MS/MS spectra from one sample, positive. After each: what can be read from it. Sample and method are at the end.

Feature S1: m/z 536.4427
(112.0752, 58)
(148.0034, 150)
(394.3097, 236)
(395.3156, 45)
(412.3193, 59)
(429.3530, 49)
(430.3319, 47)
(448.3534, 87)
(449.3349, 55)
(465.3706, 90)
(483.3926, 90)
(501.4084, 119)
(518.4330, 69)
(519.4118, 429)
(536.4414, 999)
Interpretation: C31H58N3O4+; most likely C31H57N3O4 as [M+H]+. No structure assigned. Retention 240 s.

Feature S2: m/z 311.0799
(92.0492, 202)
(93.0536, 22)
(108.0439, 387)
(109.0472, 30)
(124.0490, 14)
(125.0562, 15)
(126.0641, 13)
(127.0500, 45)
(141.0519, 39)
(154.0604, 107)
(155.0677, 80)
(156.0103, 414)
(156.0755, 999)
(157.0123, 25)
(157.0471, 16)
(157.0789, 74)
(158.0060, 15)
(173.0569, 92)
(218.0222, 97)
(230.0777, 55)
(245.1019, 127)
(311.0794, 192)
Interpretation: Likely Sulfadimethoxine, COc1cc(NS(=O)(=O)c2ccc(N)cc2)nc(OC)n1 (C12H14N4O4S, [M+H]+). (p = 0.79). Retention 233 s.
Structure candidates for C12H14N4O4S [M+H]+, most likely first: 0.79 Sulfadimethoxine, COc1cc(NS(=O)(=O)c2ccc(N)cc2)nc(OC)n1; 0.09 sulphamoprine, COc1cc(OC)nc(NS(=O)(=O)c2ccc(N)cc2)n1; 0.05 Sulfadoxine, COc1ncnc(NS(=O)(=O)c2ccc(N)cc2)c1OC; 0.07 not listed
Peaks: 92.0492: C6H6N+ (*c1ccc(N)cc1); 108.0439: C6H6NO+; 127.0500: C5H7N2O2+; 154.0604: C6H8N3O2+ (*Nc1cc(OC)nc(OC)n1); 156.0103: C6H6NO2S+ (*S(=O)(=O)c1ccc(N)cc1); 156.0755: C6H10N3O2+ (*Nc1cc(OC)nc(OC)n1); 218.0222: C6H8N3O4S+ (*S(=O)(=O)Nc1cc(OC)nc(OC)n1); 245.1019: C12H13N4O2+ (loss of H2O2S); 311.0794: precursor

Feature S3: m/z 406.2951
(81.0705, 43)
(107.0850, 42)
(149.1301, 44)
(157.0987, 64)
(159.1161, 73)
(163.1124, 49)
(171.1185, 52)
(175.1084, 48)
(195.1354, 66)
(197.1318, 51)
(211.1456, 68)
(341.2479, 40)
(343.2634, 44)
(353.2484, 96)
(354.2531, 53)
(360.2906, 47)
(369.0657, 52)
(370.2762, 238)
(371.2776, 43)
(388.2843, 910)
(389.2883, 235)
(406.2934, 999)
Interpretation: Ion formula C24H40NO4+; adduct and structure open. Class: Steroids and steroid derivatives. This scan alone may not settle the call. (p = 0.97). Retention 248 s.
Structure candidates, most likely first: 0.06 CC(CCC(=O)O)C1CCC2C3C(O)CC4CC(N)CCC4(C)C3CC(=O)C12C as [M+H]+; 0.04 3,12-Diketocholanic acid, CC(CCC(=O)O)C1CCC2C3CCC4CC(=O)CCC4(C)C3CC(=O)C12C as [M+NH4]+; 0.04 CC(CCC(=O)O)C1(N)CCC2C3C(=O)CC4CC(O)CCC4(C)C3CCC21C as [M+H]+; 0.86 not listed
Peaks: 107.0850: C8H11+; 159.1161: C12H15+; 197.1318: C15H17+; 388.2843: C24H38NO3+ (loss of H2O); 406.2934: precursor

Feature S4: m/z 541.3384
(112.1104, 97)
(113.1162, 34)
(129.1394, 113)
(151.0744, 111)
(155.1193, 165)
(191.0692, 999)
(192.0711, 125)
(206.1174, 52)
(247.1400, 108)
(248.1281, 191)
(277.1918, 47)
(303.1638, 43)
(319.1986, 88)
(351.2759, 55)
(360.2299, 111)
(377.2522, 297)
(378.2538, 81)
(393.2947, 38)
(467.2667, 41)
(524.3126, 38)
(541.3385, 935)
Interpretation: C30H45N4O5+; most likely C30H44N4O5 as [M+H]+. No structure assigned. (p = 0.87). Retention 173 s.
Peaks: 151.0744: C9H11O2+; 191.0692: C11H11O3+; 206.1174: C12H16NO2+; 248.1281: C14H18NO3+; 277.1918: C21H25+; 303.1638: C12H23N4O5+; 319.1986: C18H27N2O3+; 351.2759: C24H35N2+; 360.2299: C25H30NO+; 377.2522: C20H33N4O3+; 541.3385: precursor

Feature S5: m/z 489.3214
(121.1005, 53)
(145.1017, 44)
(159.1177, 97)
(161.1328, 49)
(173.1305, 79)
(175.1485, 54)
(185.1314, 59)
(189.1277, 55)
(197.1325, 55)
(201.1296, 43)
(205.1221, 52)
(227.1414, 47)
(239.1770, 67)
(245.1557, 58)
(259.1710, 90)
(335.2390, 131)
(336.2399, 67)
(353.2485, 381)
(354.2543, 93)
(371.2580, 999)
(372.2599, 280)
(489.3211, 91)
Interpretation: Ion formula probably C29H45O6+. This scan alone may not settle the call. (p = 0.87). Retention 268 s.
Structure candidates for C29H44O6 [M+H]+, most likely first: 0.23 CC1(C)CCC2(C(=O)O)CCC3=C(CCC4C3(C)CCC3C4(C)CC(O)C(O)C3(C)C(=O)O)C2C1; 0.77 not listed
Peaks: 121.1005: C9H13+; 173.1305: C13H17+; 185.1314: C14H17+; 197.1325: C15H17+; 205.1221: C13H17O2+; 227.1414: C16H19O+; 239.1770: C18H23+; 335.2390: C17H35O6+; 371.2580: C24H35O3+; 489.3211: precursor

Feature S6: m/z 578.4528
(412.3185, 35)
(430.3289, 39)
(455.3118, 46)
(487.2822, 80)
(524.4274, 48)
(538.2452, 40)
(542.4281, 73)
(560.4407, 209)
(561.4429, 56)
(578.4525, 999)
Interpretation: C33H60N3O5+; most likely C33H59N3O5 as [M+H]+. No structure assigned. (p = 0.87). Retention 264 s.
Structure candidates for C33H59N3O5 [M+H]+, most likely first: 0.24 CC(=O)NCCCCNCCCNC(=O)CCC(C)C1CCC2C3C(O)C(O)C4CC(O)CCC4(C)C3CCC12C; 0.13 N-acetyl-spermidine-CA, CC(=O)NCCCCNCCCNC(=O)CCC(C)C1CCC2C3C(O)CC4CC(O)CCC4(C)C3CC(O)C12C; 0.07 CC(=O)NCCCNCCCCNC(=O)CCC(C)C1CCC2C3C(O)CC4CC(O)CCC4(C)C3CC(O)C12C (in silico); 0.56 not listed
Peaks: 430.3289: C27H44NO3+; 524.4274: C31H58NO5+ (loss of C2H2N2); 542.4281: C33H56N3O3+ (loss of 2 H2O); 560.4407: C33H58N3O4+ (loss of H2O); 578.4525: precursor

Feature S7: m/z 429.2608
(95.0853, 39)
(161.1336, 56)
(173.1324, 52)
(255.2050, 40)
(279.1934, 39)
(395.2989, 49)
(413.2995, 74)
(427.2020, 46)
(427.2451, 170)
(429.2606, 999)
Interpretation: Ion formula probably C24H38NaO5+. This scan alone may not settle the call. Retention 294 s.

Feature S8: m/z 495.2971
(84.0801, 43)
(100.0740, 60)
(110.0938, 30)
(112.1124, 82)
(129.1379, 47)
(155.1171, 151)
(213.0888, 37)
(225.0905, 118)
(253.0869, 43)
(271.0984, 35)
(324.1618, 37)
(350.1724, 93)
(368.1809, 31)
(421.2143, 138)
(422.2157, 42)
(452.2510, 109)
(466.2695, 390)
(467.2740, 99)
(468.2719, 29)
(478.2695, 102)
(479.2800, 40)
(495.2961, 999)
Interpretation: C28H39N4O4+; most likely C28H38N4O4 as [M+H]+. No structure assigned. (p = 0.75). Retention 171 s.
Structure candidates for C28H38N4O4 [M+H]+, most likely first: 0.17 O=C1CC2NCCCNCCCCN(CCCN1)C(=O)CCc1ccc(O)c(c1)Oc1ccc2cc1 (in silico); 0.83 not listed
Peaks: 84.0801: C5H10N+; 129.1379: C7H17N2+; 155.1171: C8H15N2O+; 213.0888: C14H13O2+; 225.0905: C15H13O2+; 253.0869: C19H11N+•; 350.1724: C22H24NO3+; 452.2510: C26H34N3O4+ (loss of C2H5N); 466.2695: C27H36N3O4+ (loss of CH3N); 478.2695: C28H36N3O4+ (loss of NH3); 495.2961: precursor

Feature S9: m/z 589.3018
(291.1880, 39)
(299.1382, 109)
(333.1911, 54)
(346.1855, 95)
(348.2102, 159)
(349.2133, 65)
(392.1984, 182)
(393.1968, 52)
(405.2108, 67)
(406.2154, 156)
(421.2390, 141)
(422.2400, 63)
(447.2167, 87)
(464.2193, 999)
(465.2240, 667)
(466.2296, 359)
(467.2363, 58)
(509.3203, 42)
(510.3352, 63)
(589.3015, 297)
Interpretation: C33H41N4O6+; most likely C33H40N4O6 as [M+H]+. No structure assigned. (p = 0.85). Retention 278 s.
Structure candidates for C33H40N4O6 [M+H]+, most likely first: 0.13 CC=C1C(=CC2=NC(=Cc3[nH]c(CC4NC(=O)C(CC)=C4C)c(C)c3CCC(=O)O)C(CCC(=O)O)=C2C)NC(=O)C1C (in silico); 0.87 not listed
Peaks: 299.1382: C17H19N2O3+; 333.1911: C17H25N4O3+; 348.2102: C15H30N3O6+; 392.1984: C28H26NO+; 405.2108: C20H29N4O5+; 406.2154: C29H28NO+; 421.2390: C30H31NO+•; 464.2193: C31H30NO3+; 465.2240: C28H33O6+; 466.2296: C26H32N3O5+; 589.3015: precursor

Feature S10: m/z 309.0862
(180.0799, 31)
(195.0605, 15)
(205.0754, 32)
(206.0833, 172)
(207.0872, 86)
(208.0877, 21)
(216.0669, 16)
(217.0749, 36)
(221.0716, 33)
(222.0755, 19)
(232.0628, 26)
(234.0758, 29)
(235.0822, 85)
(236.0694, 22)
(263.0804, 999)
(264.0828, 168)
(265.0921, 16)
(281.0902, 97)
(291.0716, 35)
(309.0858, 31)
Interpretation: Likely Flazin, O=C(O)c1cc2c([nH]c3ccccc32)c(-c2ccc(CO)o2)n1 (C17H12N2O4, [M+H]+). Class: Harmala alkaloids. (p = 0.81). Retention 244 s.
Structure candidates for C17H12N2O4 [M+H]+, most likely first: 0.81 Flazin, O=C(O)c1cc2c([nH]c3ccccc32)c(-c2ccc(CO)o2)n1; 0.19 not listed
Peaks: 206.0833: C14H10N2+•; 263.0804: C16H11N2O2+ (loss of CH2O2); 281.0902: C16H13N2O3+ (loss of CO); 309.0858: precursor

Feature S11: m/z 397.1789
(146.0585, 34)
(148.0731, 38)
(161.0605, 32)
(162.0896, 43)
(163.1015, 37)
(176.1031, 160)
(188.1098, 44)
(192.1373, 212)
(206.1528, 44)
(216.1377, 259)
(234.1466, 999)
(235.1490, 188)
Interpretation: Ion formula probably C19H29N2O5S+. Class: Carboxylic acids and derivatives. (p = 0.81). Retention 219 s.
Peaks: 162.0896: C10H12NO+; 188.1098: C9H18NOS+; 192.1373: C12H18NO+; 206.1528: C13H20NO+; 216.1377: C14H18NO+; 234.1466: C14H20NO2+

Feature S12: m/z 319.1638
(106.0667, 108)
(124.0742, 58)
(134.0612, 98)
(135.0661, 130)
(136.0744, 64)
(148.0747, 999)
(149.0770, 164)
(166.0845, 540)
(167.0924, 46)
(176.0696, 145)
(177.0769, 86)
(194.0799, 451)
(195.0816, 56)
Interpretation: C17H23N2O4+; most likely C17H22N2O4 as [M+H]+. No structure assigned. (p = 0.88). Retention 228 s.
Peaks: 124.0742: C7H10NO+; 135.0661: C8H9NO+•; 136.0744: C8H10NO+; 148.0747: C9H10NO+; 166.0845: C9H12NO2+; 176.0696: C10H10NO2+; 194.0799: C10H12NO3+

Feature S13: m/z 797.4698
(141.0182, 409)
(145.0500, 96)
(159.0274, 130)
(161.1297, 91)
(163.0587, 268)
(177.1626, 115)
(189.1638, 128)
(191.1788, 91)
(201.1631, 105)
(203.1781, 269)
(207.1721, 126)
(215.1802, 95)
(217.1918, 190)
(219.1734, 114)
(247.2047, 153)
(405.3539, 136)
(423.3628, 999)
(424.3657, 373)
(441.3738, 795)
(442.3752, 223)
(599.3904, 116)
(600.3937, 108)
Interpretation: Ion formula C42H69O14+; adduct and structure open. (p = 1.00). Retention 323 s.
Peaks: 141.0182: C6H5O4+; 159.0274: C6H7O5+; 163.0587: C6H11O5+; 177.1626: C13H21+; 189.1638: C14H21+; 191.1788: C14H23+; 201.1631: C15H21+; 203.1781: C15H23+; 207.1721: C14H23O+; 219.1734: C15H23O+; 247.2047: C17H27O+; 405.3539: C23H49O5+; 599.3904: C36H55O7+

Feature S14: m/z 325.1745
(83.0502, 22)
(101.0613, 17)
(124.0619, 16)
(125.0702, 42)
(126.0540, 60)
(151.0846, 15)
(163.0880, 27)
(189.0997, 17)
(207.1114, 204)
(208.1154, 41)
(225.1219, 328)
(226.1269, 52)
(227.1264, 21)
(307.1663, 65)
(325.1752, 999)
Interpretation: Ion formula probably C16H25N2O5+. This spectrum alone may not be enough to confirm it. (p = 0.65). Retention 165 s.
Peaks: 125.0702: C6H9N2O+; 126.0540: C6H8NO2+; 207.1114: C11H15N2O2+; 225.1219: C11H17N2O3+; 325.1752: precursor

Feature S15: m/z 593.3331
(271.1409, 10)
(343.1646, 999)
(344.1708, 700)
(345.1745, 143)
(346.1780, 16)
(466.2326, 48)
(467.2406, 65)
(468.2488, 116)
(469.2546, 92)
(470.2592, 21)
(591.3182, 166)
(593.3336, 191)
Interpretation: C33H45N4O6+; most likely C33H44N4O6 as [M+H]+. No structure assigned. Class: Tetrapyrroles and derivatives. (p = 0.88). Retention 248 s.
Structure candidates for C33H44N4O6 [M+H]+, most likely first: 0.12 CCC1=C(C)C(=O)NC1CC1=NC(=Cc2[nH]c(CC3NC(=O)C(CC)C3C)c(C)c2CCC(=O)O)C(CCC(=O)O)=C1C (in silico); 0.04 CCC=C(C)C(Cc1[nH]c(C=C2N=C(CC3NC(=O)C(C)=C3CC)C(C)=C2CCC(=O)O)c(CCC(=O)O)c1C)NC=O; 0.84 not listed
Peaks: 343.1646: C19H23N2O4+; 344.1708: C19H24N2O4+•; 467.2406: C28H35O6+; 469.2546: C28H37O6+; 593.3336: precursor

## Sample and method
Organism: Mus musculus
Instrument: maXis
Latitude and longitude as deposited: 34.15 N, 118.14 W
Extract: 50% methanol
Time: pre-injection day 1
Treatment: DREADD stimulation
Genotype: ChAT-Cre
Material: fecal pellet
Method: C18 UHPLC maXis positive
Data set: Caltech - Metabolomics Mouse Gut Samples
